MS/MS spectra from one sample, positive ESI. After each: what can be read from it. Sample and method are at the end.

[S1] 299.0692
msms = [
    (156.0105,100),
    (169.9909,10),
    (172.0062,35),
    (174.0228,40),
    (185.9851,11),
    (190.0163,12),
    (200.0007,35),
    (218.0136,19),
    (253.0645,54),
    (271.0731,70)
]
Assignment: Probably not a sample metabolite as such: iron adduct ion, FeC11H19N2O4+. Confidence 0.75. Elutes at 0.8 min.

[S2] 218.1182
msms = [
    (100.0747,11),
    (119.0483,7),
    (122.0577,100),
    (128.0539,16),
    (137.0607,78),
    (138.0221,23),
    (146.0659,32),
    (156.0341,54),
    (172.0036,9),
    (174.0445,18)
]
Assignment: Low-mass fragments fit 137.0607 C8H9O2+. Formula: undetermined. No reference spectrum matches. Elutes at 0.8 min.

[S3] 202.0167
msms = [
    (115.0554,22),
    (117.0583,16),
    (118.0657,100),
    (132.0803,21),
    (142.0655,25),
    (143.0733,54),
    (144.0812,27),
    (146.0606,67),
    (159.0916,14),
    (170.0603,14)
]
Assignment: Formula: undetermined. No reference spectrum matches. Elutes at 1.8 min.

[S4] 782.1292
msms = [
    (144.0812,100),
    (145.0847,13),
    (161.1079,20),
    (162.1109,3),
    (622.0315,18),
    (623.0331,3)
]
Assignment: Low-mass fragments fit 161.1079 C10H13N2+, 144.0812 C10H10N+. Formula: undetermined. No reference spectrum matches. Elutes at 2.1 min.

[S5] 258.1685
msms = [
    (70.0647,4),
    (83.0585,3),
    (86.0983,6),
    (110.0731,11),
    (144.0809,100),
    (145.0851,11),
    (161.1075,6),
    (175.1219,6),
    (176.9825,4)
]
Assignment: Low-mass fragments fit 161.1075 C10H13N2+. Formula: undetermined. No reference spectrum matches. Elutes at 2.1 min.

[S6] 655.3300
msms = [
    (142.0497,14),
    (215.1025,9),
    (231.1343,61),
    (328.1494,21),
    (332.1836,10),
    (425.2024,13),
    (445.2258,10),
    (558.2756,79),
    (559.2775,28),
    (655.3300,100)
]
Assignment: Likely formula C29H46N6O11 ([M+H]+, ion C29H47N6O11+). Class: Carboxylic acids and derivatives. Confidence 0.95. Elutes at 2.2 min.
Structure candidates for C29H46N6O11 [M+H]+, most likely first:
16% CC(C)C(NC(=O)C1CC(O)CN1C(=O)C(NC(=O)C1CC(O)CN1C(=O)C1CC(O)CN1C(=O)C1CCCN1)C(C)O)C(=O)O (in silico)
84% something else
Assigned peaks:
655.3300 C29H47N6O11+ precursor
332.1836 C14H26N3O6+
231.1343 C10H19N2O4+
215.1025 C9H15N2O4+
142.0497 C6H8NO3+

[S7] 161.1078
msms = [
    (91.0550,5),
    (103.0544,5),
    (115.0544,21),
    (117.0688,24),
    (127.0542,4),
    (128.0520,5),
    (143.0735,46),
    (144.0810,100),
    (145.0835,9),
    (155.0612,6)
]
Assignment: Likely Tryptamine, NCCc1c[nH]c2ccccc12 (C10H12N2, [M+H]+). Class: Indoles and derivatives. Confidence 0.83. Elutes at 2.2 min.
Structure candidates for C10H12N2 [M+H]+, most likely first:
83% Tryptamine, NCCc1c[nH]c2ccccc12
17% something else
Assigned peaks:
144.0810 C10H10N+
143.0735 C10H9N+•
115.0544 C9H7+
103.0544 C8H7+
91.0550 C7H7+

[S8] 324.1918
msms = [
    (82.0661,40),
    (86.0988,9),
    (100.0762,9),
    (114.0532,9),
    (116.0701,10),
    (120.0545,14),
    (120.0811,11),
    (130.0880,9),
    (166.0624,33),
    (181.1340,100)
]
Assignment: Likely formula C16H25N3O4 ([M+H]+, ion C16H26N3O4+). Class: Carboxylic acids and derivatives. Confidence 0.79. Elutes at 2.3 min.
Assigned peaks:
181.1340 C10H17N2O+
166.0624 C7H8N3O2+
120.0811 C8H10N+
116.0701 C5H10NO2+
100.0762 C5H10NO+
82.0661 C5H8N+

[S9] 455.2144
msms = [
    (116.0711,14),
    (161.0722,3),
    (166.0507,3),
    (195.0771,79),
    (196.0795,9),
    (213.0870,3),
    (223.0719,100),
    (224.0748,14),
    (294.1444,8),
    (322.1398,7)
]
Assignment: Tentative composition C20H31N4O8+. This ion alone may not settle the call. Confidence 0.61. Elutes at 2.5 min.
Assigned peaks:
322.1398 C15H20N3O5+
294.1444 C14H20N3O4+
223.0719 C10H11N2O4+
195.0771 C9H11N2O3+
116.0711 C5H10NO2+

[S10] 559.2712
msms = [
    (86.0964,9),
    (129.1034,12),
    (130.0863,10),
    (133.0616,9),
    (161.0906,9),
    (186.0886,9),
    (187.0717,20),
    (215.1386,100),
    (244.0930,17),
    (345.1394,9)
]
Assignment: Low-mass fragments fit 129.1034 C6H13N2O+, 86.0964 C5H12N+. Formula: undetermined. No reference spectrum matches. Elutes at 2.5 min.

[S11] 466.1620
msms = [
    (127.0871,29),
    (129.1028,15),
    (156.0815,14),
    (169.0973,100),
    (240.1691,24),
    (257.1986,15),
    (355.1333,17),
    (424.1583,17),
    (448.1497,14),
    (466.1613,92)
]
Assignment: Low-mass fragments fit 156.0815 C11H10N+, 129.1028 C6H13N2O+, 127.0871 C6H11N2O+. Formula: undetermined. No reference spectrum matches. Elutes at 2.6 min.

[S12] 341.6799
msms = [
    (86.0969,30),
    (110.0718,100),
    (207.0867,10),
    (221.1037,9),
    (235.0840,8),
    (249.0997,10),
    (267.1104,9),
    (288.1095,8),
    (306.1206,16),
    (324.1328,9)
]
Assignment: Low-mass fragments fit 86.0969 C5H12N+. Often a marker: 86.0969 (leucine or isoleucine immonium); isomers are possible. Formula: undetermined. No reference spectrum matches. Elutes at 2.8 min.

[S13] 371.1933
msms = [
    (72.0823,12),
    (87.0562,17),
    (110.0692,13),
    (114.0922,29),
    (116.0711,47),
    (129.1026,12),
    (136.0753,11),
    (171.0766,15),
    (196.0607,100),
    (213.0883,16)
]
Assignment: Tentative composition C16H27N4O6+. This ion alone may not settle the call. Confidence 0.53. Elutes at 2.8 min.
Assigned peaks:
213.0883 C9H13N2O4+
196.0607 C9H10NO4+
171.0766 C7H11N2O3+
136.0753 C8H10NO+
129.1026 C6H13N2O+
116.0711 C5H10NO2+
114.0922 C6H12NO+
87.0562 C3H7N2O+

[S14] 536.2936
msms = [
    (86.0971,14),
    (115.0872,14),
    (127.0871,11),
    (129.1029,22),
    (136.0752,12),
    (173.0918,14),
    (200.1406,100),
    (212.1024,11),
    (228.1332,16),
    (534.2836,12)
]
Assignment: Low-mass fragments fit 173.0918 C7H13N2O3+, 129.1029 C6H13N2O+, 127.0871 C6H11N2O+, 115.0872 C5H11N2O+, 86.0971 C5H12N+. Formula: undetermined. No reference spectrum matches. Elutes at 2.9 min.

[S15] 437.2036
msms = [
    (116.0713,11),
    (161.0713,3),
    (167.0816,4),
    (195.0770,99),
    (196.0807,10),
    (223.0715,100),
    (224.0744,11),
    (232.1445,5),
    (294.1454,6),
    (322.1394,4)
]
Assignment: Tentative composition C20H29N4O7+. Confidence 0.58. Elutes at 2.9 min.
Assigned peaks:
294.1454 C14H20N3O4+
232.1445 C13H18N3O+
223.0715 C10H11N2O4+
195.0770 C9H11N2O3+
116.0713 C5H10NO2+

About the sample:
Source: Acinonyx jubatus
Acquired on: maXis
Health: healthy
Method: C18 positive ESI maXis
Material: feces
Treatment: original diet (Special Beef)
Project: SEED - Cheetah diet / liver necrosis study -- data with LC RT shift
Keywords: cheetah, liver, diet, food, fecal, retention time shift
